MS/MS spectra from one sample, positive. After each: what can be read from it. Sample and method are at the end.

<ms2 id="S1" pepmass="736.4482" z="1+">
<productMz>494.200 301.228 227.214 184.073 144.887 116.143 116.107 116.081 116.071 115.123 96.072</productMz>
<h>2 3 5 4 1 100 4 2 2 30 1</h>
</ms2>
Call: Small ions: 116.143 C7H18N+, 115.123 C6H15N2+. Eluted at 297 s. CE 25.

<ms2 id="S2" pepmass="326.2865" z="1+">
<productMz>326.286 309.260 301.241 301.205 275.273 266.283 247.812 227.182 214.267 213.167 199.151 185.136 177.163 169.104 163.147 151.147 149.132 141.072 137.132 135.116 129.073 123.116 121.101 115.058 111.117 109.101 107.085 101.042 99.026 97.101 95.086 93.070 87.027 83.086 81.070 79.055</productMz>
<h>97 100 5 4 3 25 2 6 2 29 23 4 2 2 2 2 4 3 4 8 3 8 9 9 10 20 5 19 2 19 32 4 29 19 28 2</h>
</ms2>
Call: Neutral losses: NH3 to 309.260. Ranked ion formulas (unconfirmed): C20H40NS+ (77% of fragment height). Top candidate: [M+H]+ of C20H39NS. Assuming C20H40NS+: fragments: 309.260 C20H37S+, 213.167 C13H25S+, 185.136 C11H21S+, 149.132 C11H17+, 137.132 C10H17+, 135.116 C10H15+, 123.116 C9H15+, 121.101 C9H13+, 115.058 C6H11S+, 111.117 C8H15+, 109.101 C8H13+, 107.085 C8H11+, 101.042 C5H9S+, 97.101 C7H13+, 95.086 C7H11+, 87.027 C4H7S+, 83.086 C6H11+, 81.070 C6H9+. Eluted at 297 s. CE 25.

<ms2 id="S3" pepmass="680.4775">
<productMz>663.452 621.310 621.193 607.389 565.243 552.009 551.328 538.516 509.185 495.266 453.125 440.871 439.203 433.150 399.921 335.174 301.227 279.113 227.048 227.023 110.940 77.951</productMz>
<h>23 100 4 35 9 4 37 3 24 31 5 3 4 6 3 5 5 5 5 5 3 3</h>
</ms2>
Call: Composition C42H67NO4P+; not identified further. Another ion of the same compound would help confirm this. The spectrum may be mixed. Eluted at 298 s. CE 25.

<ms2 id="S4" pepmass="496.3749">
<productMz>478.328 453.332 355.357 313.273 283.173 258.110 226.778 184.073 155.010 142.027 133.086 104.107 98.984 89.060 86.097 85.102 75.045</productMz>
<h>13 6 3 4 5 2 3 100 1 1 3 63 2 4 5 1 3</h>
<annotation>"" "" "" "" "" "" "" "C5H15NO4P+" "" "" "" "C5H14NO+" "" "" "C5H12N+" "" ""</annotation>
</ms2>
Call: Likely formula C25H54NO6P ([M+H]+, ion C25H55NO6P+). (p = 0.97) The spectrum may be mixed. Eluted at 298 s. CE 25.
Ranked candidates for C25H54NO6P [M+H]+: 1-O-hexadecyl-2-C-methyl-3-phosphatidylcholine, CCCCCCCCCCCCCCCCOCC(C)(O)COP(=O)([O-])OCC[N+](C)(C)C 30% | 1-O-Hexadecyl-2-O-methyl-rac-glycero-3-phosphocholine, CCCCCCCCCCCCCCCCOCC(COP(=O)([O-])OCC[N+](C)(C)C)OC 6% | other 64%

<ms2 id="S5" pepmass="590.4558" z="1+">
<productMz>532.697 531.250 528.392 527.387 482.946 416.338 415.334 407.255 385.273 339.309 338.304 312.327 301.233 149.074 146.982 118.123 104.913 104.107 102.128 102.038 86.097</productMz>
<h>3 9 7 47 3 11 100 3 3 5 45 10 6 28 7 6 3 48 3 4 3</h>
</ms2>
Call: Small ions: 118.123 C6H16NO+, 104.107 C5H14NO+. Eluted at 303 s. CE 25.

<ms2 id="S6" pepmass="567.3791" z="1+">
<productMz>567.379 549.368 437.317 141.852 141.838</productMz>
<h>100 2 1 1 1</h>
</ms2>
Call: Composition C29H56N2NaO5S+; not identified further. Another ion of the same compound would help confirm this. Eluted at 306 s. CE 25.

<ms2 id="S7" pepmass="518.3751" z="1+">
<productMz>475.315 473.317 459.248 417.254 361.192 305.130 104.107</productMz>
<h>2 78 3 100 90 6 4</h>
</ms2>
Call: Ranked ion formulas (unconfirmed): C31H53NO3P+ (91% of fragment height). Eluted at 306 s. CE 25.

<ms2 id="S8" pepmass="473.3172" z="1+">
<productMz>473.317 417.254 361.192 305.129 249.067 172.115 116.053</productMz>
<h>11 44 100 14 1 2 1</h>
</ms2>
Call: Ranked ion formulas (unconfirmed): C31H41N2O2+ (90% of fragment height). Eluted at 306 s. CE 25.

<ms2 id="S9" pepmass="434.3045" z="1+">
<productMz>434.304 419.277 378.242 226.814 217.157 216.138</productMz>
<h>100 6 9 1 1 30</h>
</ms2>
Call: Ranked ion formulas (unconfirmed): C29H40NO2+ (66% of fragment height). Top candidate: [M+H]+ of C29H39NO2. Assuming C29H40NO2+: main product ions: 378.242 C25H32NO2+, 216.138 C14H18NO+. Eluted at 307 s. CE 25.

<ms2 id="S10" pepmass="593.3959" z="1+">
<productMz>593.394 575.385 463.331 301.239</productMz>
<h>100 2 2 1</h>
<annotation>"C31H58N2NaO5S+ precursor" "C31H56N2NaO4S+ (H2O lost)" "" "C17H33O4+"</annotation>
</ms2>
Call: Likely formula C31H58N2O5S ([M+Na]+, ion C31H58N2NaO5S+). Another ion of the same compound would help confirm this. (p = 0.76). Eluted at 307 s. CE 25.

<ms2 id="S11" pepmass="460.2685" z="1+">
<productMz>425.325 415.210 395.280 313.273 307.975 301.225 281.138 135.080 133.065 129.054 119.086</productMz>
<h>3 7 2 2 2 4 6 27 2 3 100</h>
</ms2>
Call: Ranked ion formulas (unconfirmed): C26H38NO6+ (81% of fragment height). Assuming C26H38NO6+: fragment formulas: 415.210 C24H31O6+, 281.138 C15H21O5+, 135.080 C9H11O+, 119.086 C9H11+. Eluted at 308 s. CE 25.

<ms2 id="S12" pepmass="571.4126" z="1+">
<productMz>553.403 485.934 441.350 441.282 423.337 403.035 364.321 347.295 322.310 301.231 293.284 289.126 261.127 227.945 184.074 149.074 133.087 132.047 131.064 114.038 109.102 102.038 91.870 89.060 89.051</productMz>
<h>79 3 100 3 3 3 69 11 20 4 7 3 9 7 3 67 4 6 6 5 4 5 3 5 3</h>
<annotation>"C31H57N2O4S+ (H2O lost)" "" "" "" "" "" "C23H42NO2+" "C23H39O2+" "C21H40NO+" "C16H33N2OS+" "C20H37O+" "" "C11H21N2O3S+" "" "" "C5H13N2OS+" "" "C5H10NOS+" "C5H11N2S+" "C5H8NS+" "" "C4H8NS+" "" "" ""</annotation>
</ms2>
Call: Likely formula C31H58N2O5S ([M+H]+, ion C31H59N2O5S+). (p = 0.82). Eluted at 308 s. CE 25.
Ranked candidates for C31H58N2O5S [M+H]+: CCCCCCCCC=CCCCCCCCCCC(=O)SCCNC(=O)CCNC(=O)C(O)C(C)(C)CO (in silico) 16% | other 84%

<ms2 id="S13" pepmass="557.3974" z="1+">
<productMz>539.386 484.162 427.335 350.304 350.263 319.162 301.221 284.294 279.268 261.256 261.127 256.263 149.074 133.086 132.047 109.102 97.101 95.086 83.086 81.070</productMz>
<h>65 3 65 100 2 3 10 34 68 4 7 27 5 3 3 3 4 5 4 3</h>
<annotation>"" "" "" "" "" "" "C17H33O2S+" "C18H38NO+" "C19H35O+" "" "" "C16H34NO+" "C5H13N2OS+" "" "" "" "C7H13+" "C7H11+" "C6H11+" ""</annotation>
</ms2>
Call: Best ion formula, uncertain: C30H57N2O5S+. (p = 0.68). Eluted at 309 s. CE 25.

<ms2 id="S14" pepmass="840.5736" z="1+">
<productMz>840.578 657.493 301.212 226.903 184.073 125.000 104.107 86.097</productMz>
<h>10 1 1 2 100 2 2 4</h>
<annotation>"C46H83NO10P+ precursor" "" "" "" "C5H15NO4P+" "" "" ""</annotation>
</ms2>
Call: Best ion formula, uncertain: C46H83NO10P+. This scan alone may not settle the call. (p = 0.79). Eluted at 309 s. CE 25.
Ranked candidates for C46H83NO10P [M+H]+: CCCCCC=CCC1OC1CCCCCCCC(=O)OC(COC(=O)CCCCCCCCCCc1oc(CCC)c(C)c1C)COP(=O)(O)OCC[N+](C)(C)C 3% | CCCCCC=CCC1OC1CCCCCCCC(=O)OC(COC(=O)CCCCCCCCc1oc(CCCCC)c(C)c1C)COP(=O)(O)OCC[N+](C)(C)C 3% | CCCCCC=CCC1OC1CCCCCCCC(=O)OCC(COP(=O)(O)OCC[N+](C)(C)C)OC(=O)CCCCCCCCCCc1oc(CCC)c(C)c1C 3% | other 91%

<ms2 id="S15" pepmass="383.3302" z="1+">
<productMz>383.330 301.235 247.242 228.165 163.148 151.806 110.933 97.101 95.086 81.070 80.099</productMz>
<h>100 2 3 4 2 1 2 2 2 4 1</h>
<annotation>"C27H43O+ precursor" "" "C18H31+" "" "C12H19+" "" "" "C7H13+" "C7H11+" "C6H9+" ""</annotation>
</ms2>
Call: Composition C27H43O+; not identified further. This scan alone may not settle the call. (p = 0.98). Eluted at 309 s. CE 25.
Ranked candidates: 3,5-cholestadien-7-one, CC(C)CCCC(C)C1CCC2C3C(=O)C=C4C=CCCC4(C)C3CCC12C as [M+H]+ 43% | CC(C)CCCC(C)C1CCC2C3=CC=C4CC(=O)CCC4(C)C3CCC21C as [M+H]+ 13% | 7-Oxocholesterol, CC(C)CCCC(C)C1CCC2C3C(=O)C=C4CC(O)CCC4(C)C3CCC12C as [M+H-H2O]+ 6% | CC(C)CCCC(C)C1CCC2C3C(C=O)=C4C=CCCC4(C)C3CCC12C as [M+H]+ 4% | other 34%

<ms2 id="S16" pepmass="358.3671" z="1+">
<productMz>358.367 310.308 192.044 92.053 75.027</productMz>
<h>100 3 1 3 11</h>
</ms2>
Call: Composition C22H48NO2+; not identified further. This scan alone may not settle the call. Eluted at 309 s. CE 25.

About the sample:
Source: Mus musculus
MS platform: Thermo Q Exactive Plus Orbitrap
Genotype: wild type
Treatment: 24 h fasting then N-acetylcysteine
Time: 3 h NAC
Method: positive mode, reversed phase C18
Material: liver
Sample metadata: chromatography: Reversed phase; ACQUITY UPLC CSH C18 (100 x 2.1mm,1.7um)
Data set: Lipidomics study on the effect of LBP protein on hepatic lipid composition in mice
